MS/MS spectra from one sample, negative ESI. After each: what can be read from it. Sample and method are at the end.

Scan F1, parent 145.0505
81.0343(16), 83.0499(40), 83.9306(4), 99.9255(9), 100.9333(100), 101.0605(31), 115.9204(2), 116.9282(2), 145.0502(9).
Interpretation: Composition C6H9O4-; not identified further. Much of the strong signal is not assigned to this ion. Observed at 5.3 min. Energy setting: 35.

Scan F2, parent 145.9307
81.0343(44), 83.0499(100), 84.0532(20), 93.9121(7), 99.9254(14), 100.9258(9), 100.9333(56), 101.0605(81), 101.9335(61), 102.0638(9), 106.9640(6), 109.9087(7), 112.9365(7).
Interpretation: Likely inorganic or metal-containing ion. This scan alone may not settle the call. Observed at 5.3 min. Energy setting: 35.

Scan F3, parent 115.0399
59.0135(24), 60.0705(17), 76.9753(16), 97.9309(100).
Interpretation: Composition C5H7O3-; not identified further. This scan alone may not settle the call. Much of the strong signal is not assigned to this ion. The spectrum may be mixed. Observed at 5.3 min. Energy setting: 35.

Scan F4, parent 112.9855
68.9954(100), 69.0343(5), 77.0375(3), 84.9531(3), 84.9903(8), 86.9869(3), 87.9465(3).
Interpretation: Likely Trifluoroacetic acid, O=C(O)C(F)(F)F (C2HF3O2, [M-H]-). Observed at 5.3 min. Energy setting: 35.
Chance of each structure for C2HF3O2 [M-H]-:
Trifluoroacetic acid, O=C(O)C(F)(F)F (81%)
not listed (19%)
Annotated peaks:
m/z 68.9954 CF3- (loss of CO2)
m/z 84.9903 CF3O- (loss of CO)

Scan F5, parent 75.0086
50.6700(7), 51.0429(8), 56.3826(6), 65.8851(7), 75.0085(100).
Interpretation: Composition C2H3O3-; not identified further. This scan alone may not settle the call. Observed at 5.4 min. Energy setting: 35.

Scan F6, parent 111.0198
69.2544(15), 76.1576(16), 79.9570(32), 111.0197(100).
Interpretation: Tentative composition C4H3N2O2-. Possibly formed in the source. Observed at 5.4 min. Energy setting: 35.

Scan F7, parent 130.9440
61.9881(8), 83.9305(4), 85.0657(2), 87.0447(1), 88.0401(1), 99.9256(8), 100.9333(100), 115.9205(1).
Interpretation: Likely inorganic or metal-containing ion. Observed at 5.4 min. Energy setting: 35.

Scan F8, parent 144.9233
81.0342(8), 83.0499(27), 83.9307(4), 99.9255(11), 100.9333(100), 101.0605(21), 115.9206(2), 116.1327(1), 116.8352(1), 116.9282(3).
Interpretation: Likely inorganic or metal-containing ion. The spectrum may be mixed. Observed at 5.4 min. Energy setting: 35.

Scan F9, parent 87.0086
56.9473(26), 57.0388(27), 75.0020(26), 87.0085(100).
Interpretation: Composition C3H3O3-; not identified further. Possibly formed in the source. Observed at 5.4 min. Energy setting: 35.

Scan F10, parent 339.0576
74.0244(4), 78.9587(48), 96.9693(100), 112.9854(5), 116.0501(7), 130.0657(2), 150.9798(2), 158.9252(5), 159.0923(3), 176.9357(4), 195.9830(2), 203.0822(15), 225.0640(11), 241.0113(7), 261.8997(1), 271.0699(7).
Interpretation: Likely inorganic or metal-containing ion. This scan alone may not settle the call. The spectrum may be mixed. Observed at 5.4 min. Energy setting: 35.

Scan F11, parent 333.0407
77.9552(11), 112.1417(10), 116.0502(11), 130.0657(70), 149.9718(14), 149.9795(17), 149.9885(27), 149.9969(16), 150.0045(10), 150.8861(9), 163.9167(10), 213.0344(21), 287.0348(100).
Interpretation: Losses from the precursor: CH2O2 to 287.0348. Formula candidates: C11H15N2O6P2- 0.24. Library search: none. Observed at 5.4 min. Energy setting: 35.

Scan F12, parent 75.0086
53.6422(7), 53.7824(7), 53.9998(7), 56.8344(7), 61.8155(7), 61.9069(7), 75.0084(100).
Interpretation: Composition C2H3O3-; not identified further. This scan alone may not settle the call. Observed at 5.4 min. Energy setting: 35.

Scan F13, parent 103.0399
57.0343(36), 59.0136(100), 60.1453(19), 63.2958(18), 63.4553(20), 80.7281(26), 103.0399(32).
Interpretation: Composition C4H7O3-; not identified further. The spectrum may be mixed. Observed at 5.5 min. Energy setting: 35.
Annotated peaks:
m/z 57.0343 C3H5O- (loss of CH2O2)
m/z 59.0136 C2H3O2- (loss of C2H4O)
m/z 103.0399 C4H7O3- precursor

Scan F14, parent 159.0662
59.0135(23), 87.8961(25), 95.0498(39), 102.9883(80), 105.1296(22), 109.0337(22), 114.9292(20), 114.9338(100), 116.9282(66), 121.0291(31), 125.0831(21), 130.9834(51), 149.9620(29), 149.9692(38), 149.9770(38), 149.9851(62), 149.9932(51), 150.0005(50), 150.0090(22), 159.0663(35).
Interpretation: Tentative composition C7H11O4-. This scan alone may not settle the call. Much of the strong signal is not assigned to this ion. Observed at 5.5 min. Energy setting: 35.

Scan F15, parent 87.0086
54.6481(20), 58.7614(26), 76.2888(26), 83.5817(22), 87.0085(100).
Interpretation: Composition C3H3O3-; not identified further. Possibly formed in the source. Observed at 5.5 min. Energy setting: 35.

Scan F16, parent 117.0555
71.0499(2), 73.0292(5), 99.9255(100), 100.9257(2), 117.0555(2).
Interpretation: Composition C5H9O3-; not identified further. This scan alone may not settle the call. Much of the strong signal is not assigned to this ion. The spectrum may be mixed. Observed at 5.5 min. Energy setting: 35.

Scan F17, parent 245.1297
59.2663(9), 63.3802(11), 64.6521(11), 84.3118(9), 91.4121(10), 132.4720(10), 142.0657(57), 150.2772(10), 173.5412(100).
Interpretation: Composition C14H17N2O2-; not identified further. This scan alone may not settle the call. Much of the strong signal is not assigned to this ion. Observed at 5.5 min. Energy setting: 35.

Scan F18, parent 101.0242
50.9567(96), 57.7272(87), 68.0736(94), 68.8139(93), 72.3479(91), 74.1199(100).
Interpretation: Composition C4H5O3-; not identified further. This scan alone may not settle the call. Much of the strong signal is not assigned to this ion. The spectrum may be mixed. Observed at 5.5 min. Energy setting: 35.

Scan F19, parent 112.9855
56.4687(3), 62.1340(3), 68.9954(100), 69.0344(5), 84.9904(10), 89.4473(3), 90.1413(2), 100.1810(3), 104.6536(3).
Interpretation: Likely Trifluoroacetic acid, O=C(O)C(F)(F)F (C2HF3O2, [M-H]-). Observed at 5.5 min. Energy setting: 35.
Chance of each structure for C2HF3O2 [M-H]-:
Trifluoroacetic acid, O=C(O)C(F)(F)F (81%)
not listed (19%)
Annotated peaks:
m/z 68.9954 CF3- (loss of CO2)
m/z 84.9904 CF3O- (loss of CO)

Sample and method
Sample origin: Homo sapiens
Mass spectrometer: Thermo Fusion Tribrid Orbitrap
Material: colon biopsy
Clinical group: non-IBD control
Treatment: none (non-IBD control)
Run details: chromatography: Reversed phase; ACQUITY UPLC CSH C18 (100 x 1 mm, 1.7 um); sample source: Biopsy; factor: Control
Title: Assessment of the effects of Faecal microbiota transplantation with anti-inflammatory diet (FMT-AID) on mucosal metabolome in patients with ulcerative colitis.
